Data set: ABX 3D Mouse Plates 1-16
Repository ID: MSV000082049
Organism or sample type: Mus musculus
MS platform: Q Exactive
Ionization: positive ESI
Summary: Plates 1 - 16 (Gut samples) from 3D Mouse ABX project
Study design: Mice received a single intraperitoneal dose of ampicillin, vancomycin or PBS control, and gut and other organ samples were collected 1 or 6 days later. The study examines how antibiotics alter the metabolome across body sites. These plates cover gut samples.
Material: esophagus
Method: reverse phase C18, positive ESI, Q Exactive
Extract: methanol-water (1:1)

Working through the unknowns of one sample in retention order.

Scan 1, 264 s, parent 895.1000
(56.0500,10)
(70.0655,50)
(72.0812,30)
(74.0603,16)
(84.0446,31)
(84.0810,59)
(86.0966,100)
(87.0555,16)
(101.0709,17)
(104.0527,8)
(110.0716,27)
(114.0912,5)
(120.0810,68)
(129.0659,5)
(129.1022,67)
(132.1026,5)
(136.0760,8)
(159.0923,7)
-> Small ions: 159.0923 C10H11N2+, 136.0760 C8H10NO+, 132.1026 C6H14NO2+, 129.0659 C5H9N2O2+, 120.0810 C8H10N+, 110.0716 C5H8N3+, 101.0709 C4H9N2O+, 87.0555 C3H7N2O+, 86.0966 C5H12N+, 84.0810 C5H10N+, 84.0446 C4H6NO+, 74.0603 C3H8NO+, 72.0812 C4H10N+, 70.0655 C4H8N+, 56.0500 C3H6N+. Commonly read as 120.0810 (phenylalanine immonium), 110.0716 (histidine immonium), 86.0966 (leucine or isoleucine immonium), though other structures fit.

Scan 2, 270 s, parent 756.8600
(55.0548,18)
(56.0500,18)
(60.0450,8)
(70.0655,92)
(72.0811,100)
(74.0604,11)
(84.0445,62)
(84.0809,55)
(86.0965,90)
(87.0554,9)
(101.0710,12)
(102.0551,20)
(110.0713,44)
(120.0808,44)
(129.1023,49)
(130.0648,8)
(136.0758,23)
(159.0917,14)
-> Small ions: 159.0917 C10H11N2+, 136.0758 C8H10NO+, 130.0648 C9H8N+, 129.1023 C6H13N2O+, 120.0808 C8H10N+, 110.0713 C5H8N3+, 102.0551 C4H8NO2+, 101.0710 C4H9N2O+, 87.0554 C3H7N2O+, 86.0965 C5H12N+, 84.0809 C5H10N+, 84.0445 C4H6NO+, 74.0604 C3H8NO+, 72.0811 C4H10N+, 70.0655 C4H8N+, 60.0450 C2H6NO+, 56.0500 C3H6N+, 55.0548 C4H7+. Commonly read as 136.0758 (tyrosine immonium), 120.0808 (phenylalanine immonium), 110.0713 (histidine immonium), though other structures fit.

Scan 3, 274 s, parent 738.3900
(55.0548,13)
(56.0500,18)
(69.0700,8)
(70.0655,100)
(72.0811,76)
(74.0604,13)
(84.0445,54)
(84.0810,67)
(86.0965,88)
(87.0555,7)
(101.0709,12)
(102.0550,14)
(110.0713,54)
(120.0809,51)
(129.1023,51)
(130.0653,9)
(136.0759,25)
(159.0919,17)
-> Small ions: 159.0919 C10H11N2+, 136.0759 C8H10NO+, 130.0653 C9H8N+, 129.1023 C6H13N2O+, 120.0809 C8H10N+, 110.0713 C5H8N3+, 102.0550 C4H8NO2+, 101.0709 C4H9N2O+, 87.0555 C3H7N2O+, 86.0965 C5H12N+, 84.0810 C5H10N+, 84.0445 C4H6NO+, 74.0604 C3H8NO+, 72.0811 C4H10N+, 70.0655 C4H8N+, 69.0700 C5H9+, 56.0500 C3H6N+, 55.0548 C4H7+. Commonly read as 159.0919 (tryptophan immonium), 136.0759 (tyrosine immonium), 120.0809 (phenylalanine immonium), though other structures fit. Tentative formulas, best first: C47H52N3O5+, score 0.09.
